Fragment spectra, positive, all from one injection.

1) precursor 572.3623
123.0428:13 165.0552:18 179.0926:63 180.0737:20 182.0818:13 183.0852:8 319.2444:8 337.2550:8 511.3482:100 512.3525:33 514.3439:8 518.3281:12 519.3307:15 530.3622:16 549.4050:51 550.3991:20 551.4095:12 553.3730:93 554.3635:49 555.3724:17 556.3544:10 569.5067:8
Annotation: Ion formula probably C33H50NO7+. This scan alone may not settle the call. It comes off at 229 s.

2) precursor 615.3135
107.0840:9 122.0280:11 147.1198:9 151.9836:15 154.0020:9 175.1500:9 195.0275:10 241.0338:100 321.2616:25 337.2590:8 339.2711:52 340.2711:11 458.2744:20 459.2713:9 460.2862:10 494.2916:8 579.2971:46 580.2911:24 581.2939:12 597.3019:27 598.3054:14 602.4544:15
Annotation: C30H51N2O7S2+; most likely C30H50N2O7S2 as [M+H]+. No structure assigned. Likely class: Steroids and steroid derivatives. It comes off at 241 s.
Structure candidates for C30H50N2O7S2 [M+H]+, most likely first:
  CC(CCC(=O)NC(CSSCC(N)C(=O)O)C(=O)O)C1CCC2C3CCC4CC(O)CCC4(C)C3CC(O)C12C (in silico): 0.23
  not listed: 0.77
Peak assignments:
  122.0280 = C3H8NO2S+
  147.1198 = C8H19S+
  175.1500 = C13H19+
  340.2711 = C20H38NOS+
  579.2971 = C30H47N2O5S2+ (loss of 2 H2O)
  597.3019 = C30H49N2O6S2+ (loss of H2O)

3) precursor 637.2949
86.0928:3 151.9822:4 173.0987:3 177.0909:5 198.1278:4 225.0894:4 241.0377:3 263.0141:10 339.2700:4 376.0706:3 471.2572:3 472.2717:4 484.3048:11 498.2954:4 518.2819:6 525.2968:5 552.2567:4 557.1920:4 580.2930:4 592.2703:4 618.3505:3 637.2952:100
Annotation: C30H50N2NaO7S2+; most likely C30H50N2O7S2 as [M+Na]+. No structure assigned. Likely class: Steroids and steroid derivatives. This ion alone may not settle the call. It comes off at 243 s.
Peak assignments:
  376.0706 = C16H19NNaO4S2+
  637.2952 = precursor

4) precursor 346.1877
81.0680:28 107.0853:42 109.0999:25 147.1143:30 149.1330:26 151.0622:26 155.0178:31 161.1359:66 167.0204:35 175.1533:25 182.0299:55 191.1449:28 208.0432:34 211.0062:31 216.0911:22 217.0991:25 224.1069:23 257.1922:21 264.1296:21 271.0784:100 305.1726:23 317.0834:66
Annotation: Unknown. It comes off at 244 s.

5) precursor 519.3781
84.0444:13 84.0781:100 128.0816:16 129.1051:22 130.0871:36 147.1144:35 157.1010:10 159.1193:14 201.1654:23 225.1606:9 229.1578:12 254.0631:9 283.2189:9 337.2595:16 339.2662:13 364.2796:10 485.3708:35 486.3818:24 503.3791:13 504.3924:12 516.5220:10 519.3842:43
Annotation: Ion formula C30H51N2O5+; adduct and structure open. This scan alone may not settle the call. It comes off at 249 s.

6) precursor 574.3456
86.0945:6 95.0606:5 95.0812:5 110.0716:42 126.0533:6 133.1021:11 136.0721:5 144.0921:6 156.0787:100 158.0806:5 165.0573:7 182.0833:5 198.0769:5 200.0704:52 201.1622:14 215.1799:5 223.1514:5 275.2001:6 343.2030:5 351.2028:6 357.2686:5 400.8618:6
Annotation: Ion formula probably C31H48N3O7+. This scan alone may not settle the call. It comes off at 253 s.
Peak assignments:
  95.0606 = C5H7N2+
  110.0716 = C5H8N3+
  133.1021 = C10H13+
  136.0721 = C3H10N3O3+
  156.0787 = C6H10N3O2+
  165.0573 = C9H9O3+
  182.0833 = C9H12NO3+
  198.0769 = C9H12NO4+
  200.0704 = C12H10NO2+
  201.1622 = C10H21N2O2+
  215.1799 = C16H23+
  223.1514 = C17H19+
  343.2030 = C20H27N2O3+

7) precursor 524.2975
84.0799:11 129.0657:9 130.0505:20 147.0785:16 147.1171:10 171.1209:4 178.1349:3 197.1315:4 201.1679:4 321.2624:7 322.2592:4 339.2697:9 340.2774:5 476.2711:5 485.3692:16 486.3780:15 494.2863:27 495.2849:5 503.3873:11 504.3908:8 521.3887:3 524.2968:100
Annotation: Ion formula probably C29H43NNaO6+. This ion alone may not settle the call. It comes off at 266 s.
Peak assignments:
  84.0799 = C5H10N+
  130.0505 = C5H8NO3+
  147.0785 = C8H12NaO+
  147.1171 = C11H15+
  322.2592 = C16H36NO5+
  494.2863 = C28H41NNaO5+ (loss of CH2O)
  524.2968 = precursor

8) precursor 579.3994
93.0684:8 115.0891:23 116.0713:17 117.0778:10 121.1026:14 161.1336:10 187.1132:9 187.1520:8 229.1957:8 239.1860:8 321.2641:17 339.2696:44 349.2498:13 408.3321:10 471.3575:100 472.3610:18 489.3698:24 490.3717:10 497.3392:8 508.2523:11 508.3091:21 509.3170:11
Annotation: Ion formula probably C32H55N2O7+. This scan alone may not settle the call. It comes off at 296 s.
Peak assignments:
  116.0713 = C5H10NO2+
  121.1026 = C9H13+
  161.1336 = C12H17+
  187.1132 = C13H15O+
  229.1957 = C17H25+
  321.2641 = C17H37O5+
  349.2498 = C20H33N2O3+
  408.3321 = C21H46NO6+
  489.3698 = C29H49N2O4+ (loss of C3H6O3)
  497.3392 = C30H45N2O4+ (loss of C2H10O3)

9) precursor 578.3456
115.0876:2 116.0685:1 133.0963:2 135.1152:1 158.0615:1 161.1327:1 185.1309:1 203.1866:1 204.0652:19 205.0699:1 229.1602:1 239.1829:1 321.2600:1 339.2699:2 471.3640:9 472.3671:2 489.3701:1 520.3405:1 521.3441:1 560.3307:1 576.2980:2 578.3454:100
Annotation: Likely Tyr-CDCA, CC(CCC(=O)NC(Cc1ccc(O)cc1)C(=O)O)C1CCC2C3C(O)CC4CC(O)CCC4(C)C3CCC12C or a close isomer (C33H49NO6, [M+Na]+). Likely class: Steroids and steroid derivatives. This scan alone may not settle the call. It comes off at 298 s.
Structure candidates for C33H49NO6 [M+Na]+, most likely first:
  Tyr-CDCA, CC(CCC(=O)NC(Cc1ccc(O)cc1)C(=O)O)C1CCC2C3C(O)CC4CC(O)CCC4(C)C3CCC12C: 0.11
  Tyr-HDCA, CC(CCC(=O)NC(Cc1ccc(O)cc1)C(=O)O)C1CCC2C3CC(O)C4CC(O)CCC4(C)C3CCC12C (in silico): 0.04
  not listed: 0.85
Peak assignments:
  158.0615 = C10H8NO+
  229.1602 = C16H21O+
  239.1829 = C18H23+
  471.3640 = C32H48NaO+
  578.3454 = precursor

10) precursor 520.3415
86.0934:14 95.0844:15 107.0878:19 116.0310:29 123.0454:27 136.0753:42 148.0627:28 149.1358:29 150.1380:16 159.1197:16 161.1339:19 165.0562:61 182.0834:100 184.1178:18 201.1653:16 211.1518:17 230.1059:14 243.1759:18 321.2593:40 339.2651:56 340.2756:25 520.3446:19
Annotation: Ion formula probably C33H46NO4+. Likely class: Steroids and steroid derivatives. It comes off at 298 s.
Peak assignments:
  95.0844 = C7H11+
  107.0878 = C8H11+
  123.0454 = C7H7O2+
  136.0753 = C8H10NO+
  148.0627 = C5H10NO4+
  161.1339 = C12H17+
  165.0562 = C9H9O3+
  182.0834 = C9H12NO3+
  201.1653 = C15H21+
  243.1759 = C17H23O+
  321.2593 = C24H33+
  520.3446 = precursor

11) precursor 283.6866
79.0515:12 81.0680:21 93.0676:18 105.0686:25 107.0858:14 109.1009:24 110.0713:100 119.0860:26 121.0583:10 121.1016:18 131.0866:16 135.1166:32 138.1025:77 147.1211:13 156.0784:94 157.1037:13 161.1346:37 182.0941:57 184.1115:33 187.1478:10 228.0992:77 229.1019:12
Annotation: Unknown. It comes off at 303 s.

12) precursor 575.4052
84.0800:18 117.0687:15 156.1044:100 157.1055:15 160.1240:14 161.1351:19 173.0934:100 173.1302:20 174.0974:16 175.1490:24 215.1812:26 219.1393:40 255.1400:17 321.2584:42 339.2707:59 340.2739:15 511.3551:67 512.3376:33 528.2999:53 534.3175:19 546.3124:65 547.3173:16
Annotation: Low-mass fragments fit 156.1044 C8H14NO2+, 84.0800 C5H10N+. Tentative formulas, best first: C33H55N2O6+ (70% of fragment height). It comes off at 315 s.

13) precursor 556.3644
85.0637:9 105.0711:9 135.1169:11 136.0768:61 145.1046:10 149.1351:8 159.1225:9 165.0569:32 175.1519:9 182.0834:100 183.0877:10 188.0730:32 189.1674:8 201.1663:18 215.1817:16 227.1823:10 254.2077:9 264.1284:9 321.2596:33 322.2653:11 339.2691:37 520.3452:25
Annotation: Likely Tyr-DCA, CC(CCC(=O)NC(Cc1ccc(O)cc1)C(=O)O)C1CCC2C3CCC4CC(O)CCC4(C)C3CC(O)C12C or a close isomer (C33H49NO6, [M+H]+). Likely class: Steroids and steroid derivatives. It comes off at 335 s.
Structure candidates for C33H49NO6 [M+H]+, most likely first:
  Tyr-DCA, CC(CCC(=O)NC(Cc1ccc(O)cc1)C(=O)O)C1CCC2C3CCC4CC(O)CCC4(C)C3CC(O)C12C: 0.34
  Tyr-CDCA, CC(CCC(=O)NC(Cc1ccc(O)cc1)C(=O)O)C1CCC2C3C(O)CC4CC(O)CCC4(C)C3CCC12C: 0.05
  not listed: 0.61
Peak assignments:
  85.0637 = C5H9O+
  105.0711 = C8H9+
  135.1169 = C10H15+
  136.0768 = C8H10NO+
  149.1351 = C11H17+
  165.0569 = C9H9O3+
  182.0834 = C9H12NO3+
  188.0730 = C11H10NO2+
  201.1663 = C15H21+
  215.1817 = C16H23+
  227.1823 = C17H23+
  321.2596 = C24H33+
  520.3452 = C33H46NO4+ (loss of 2 H2O)

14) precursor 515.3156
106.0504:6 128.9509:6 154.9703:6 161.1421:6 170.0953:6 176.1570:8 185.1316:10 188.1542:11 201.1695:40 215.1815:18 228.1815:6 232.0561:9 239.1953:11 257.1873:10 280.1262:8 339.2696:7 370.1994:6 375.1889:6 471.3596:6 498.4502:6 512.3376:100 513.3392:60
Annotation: Low-mass fragments fit 161.1421 C6H17N4O+, 106.0504 C3H8NO3+. It comes off at 353 s.

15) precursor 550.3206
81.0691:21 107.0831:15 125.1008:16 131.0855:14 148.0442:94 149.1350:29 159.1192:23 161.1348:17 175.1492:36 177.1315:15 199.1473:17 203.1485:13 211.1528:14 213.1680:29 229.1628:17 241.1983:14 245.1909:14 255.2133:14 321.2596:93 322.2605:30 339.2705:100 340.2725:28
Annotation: Low-mass fragments fit 149.1350 C11H17+. Tentative formulas, best first: C30H48NO6S+ (93% of fragment height). It comes off at 363 s.

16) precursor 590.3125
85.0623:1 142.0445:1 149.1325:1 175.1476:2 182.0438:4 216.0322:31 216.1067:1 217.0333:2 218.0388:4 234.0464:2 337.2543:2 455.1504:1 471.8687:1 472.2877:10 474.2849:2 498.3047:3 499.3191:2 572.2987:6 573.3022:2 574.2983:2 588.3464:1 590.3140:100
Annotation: C30H49NNaO7S+; most likely C30H49NO7S as [M+Na]+. No structure assigned. Likely class: Steroids and steroid derivatives. This scan alone may not settle the call. It comes off at 363 s.
Peak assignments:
  182.0438 = C6H9NNaO4+
  234.0464 = C8H12NO5S+
  499.3191 = C29H48NaO3S+ (loss of CHNO4)
  572.2987 = C30H47NNaO6S+ (loss of H2O)
  590.3140 = precursor

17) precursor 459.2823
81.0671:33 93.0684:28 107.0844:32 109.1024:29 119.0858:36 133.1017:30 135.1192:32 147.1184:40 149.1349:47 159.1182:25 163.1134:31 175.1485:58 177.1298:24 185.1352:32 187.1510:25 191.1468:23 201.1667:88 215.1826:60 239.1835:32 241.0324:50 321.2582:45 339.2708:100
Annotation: Low-mass fragments fit 159.1182 C12H15+, 149.1349 C11H17+, 135.1192 C10H15+, 109.1024 C8H13+. It comes off at 367 s.

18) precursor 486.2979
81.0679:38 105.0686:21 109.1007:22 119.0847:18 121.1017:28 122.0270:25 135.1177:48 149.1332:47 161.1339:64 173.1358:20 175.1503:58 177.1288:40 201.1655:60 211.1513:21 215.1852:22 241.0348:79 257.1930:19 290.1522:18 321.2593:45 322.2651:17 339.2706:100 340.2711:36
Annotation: Low-mass fragments fit 161.1339 C12H17+. It comes off at 369 s.

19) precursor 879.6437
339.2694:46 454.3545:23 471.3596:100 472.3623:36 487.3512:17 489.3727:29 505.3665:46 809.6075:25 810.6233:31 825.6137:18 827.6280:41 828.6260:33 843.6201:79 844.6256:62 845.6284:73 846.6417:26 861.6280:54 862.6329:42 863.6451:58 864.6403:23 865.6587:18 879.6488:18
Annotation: Losses from the precursor: 2 H2O to 843.6201, 3 H2O to 825.6137. It comes off at 375 s.

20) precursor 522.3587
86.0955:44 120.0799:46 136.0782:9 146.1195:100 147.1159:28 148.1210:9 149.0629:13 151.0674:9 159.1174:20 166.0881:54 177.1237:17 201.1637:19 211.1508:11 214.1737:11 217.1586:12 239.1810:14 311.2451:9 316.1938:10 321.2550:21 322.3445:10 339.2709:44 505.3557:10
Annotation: C33H48NO4+; most likely C33H47NO4 as [M+H]+. No structure assigned. Likely class: Steroids and steroid derivatives. It comes off at 376 s.
Structure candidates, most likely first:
  CC(CCC(=O)NC(Cc1ccccc1)C(=O)O)C1CCC2C3CC=C4CC(O)CCC4(C)C3CCC12C as [M+H]+: 0.40
  Phenylalanine conjugated chenodeoxycholic acid, CC(CCC(=O)NC(Cc1ccccc1)C(=O)O)C1CCC2C3C(O)CC4CC(O)CCC4(C)C3CCC12C as [M+H-H2O]+: 0.04
  not listed: 0.56
Peak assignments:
  86.0955 = C5H12N+
  120.0799 = C8H10N+
  136.0782 = C8H10NO+
  146.1195 = C7H16NO2+
  159.1174 = C12H15+
  166.0881 = C9H12NO2+
  201.1637 = C15H21+
  211.1508 = C16H19+
  217.1586 = C15H21O+
  239.1810 = C18H23+
  316.1938 = C19H26NO3+

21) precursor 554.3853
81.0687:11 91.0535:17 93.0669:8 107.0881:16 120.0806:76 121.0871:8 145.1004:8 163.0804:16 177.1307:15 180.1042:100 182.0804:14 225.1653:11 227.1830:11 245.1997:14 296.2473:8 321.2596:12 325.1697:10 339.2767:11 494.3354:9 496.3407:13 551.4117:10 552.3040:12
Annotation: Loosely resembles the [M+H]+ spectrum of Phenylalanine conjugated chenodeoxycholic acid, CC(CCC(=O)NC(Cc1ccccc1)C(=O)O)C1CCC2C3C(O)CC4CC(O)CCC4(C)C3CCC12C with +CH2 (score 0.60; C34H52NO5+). It comes off at 377 s.

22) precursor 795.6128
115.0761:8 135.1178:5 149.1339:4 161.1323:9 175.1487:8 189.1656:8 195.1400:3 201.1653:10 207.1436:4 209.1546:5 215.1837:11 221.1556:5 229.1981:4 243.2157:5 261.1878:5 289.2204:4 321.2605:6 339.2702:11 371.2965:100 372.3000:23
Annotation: [M+H]+ of C50H82O7; a weak lead is CC1CC2CC(O)CCC2(C)C2CC(O)C3(C)C(C(C)CCCC(=O)OC4CCC5(C)C(C4)CC(O)C4C5CCC5(C)C(C(C)CCC(=O)O)CCC45)CCC3C12 or something close to it. It comes off at 380 s.
Peak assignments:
  115.0761 = C6H11O2+
  135.1178 = C10H15+
  161.1323 = C12H17+
  175.1487 = C13H19+
  189.1656 = C14H21+
  201.1653 = C15H21+
  209.1546 = C13H21O2+
  221.1556 = C14H21O2+
  229.1981 = C17H25+
  261.1878 = C17H25O2+
  289.2204 = C19H29O2+
  321.2605 = C24H33+
  371.2965 = C25H39O2+

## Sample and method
Mass spectrometer: maXis
Run details: method: maXis Q-ToF LC-MS/MS; run type: standard; material: synthetic conjugated bile acid mixture (bile acids CA, CDCA, DCA, HDCA, UDCA, muricholic acids with amino acids)
Title: Synthetic Conjugated Bile Acid Mixtures qtof
Keywords: bile acids, synthesis, standards
Accession: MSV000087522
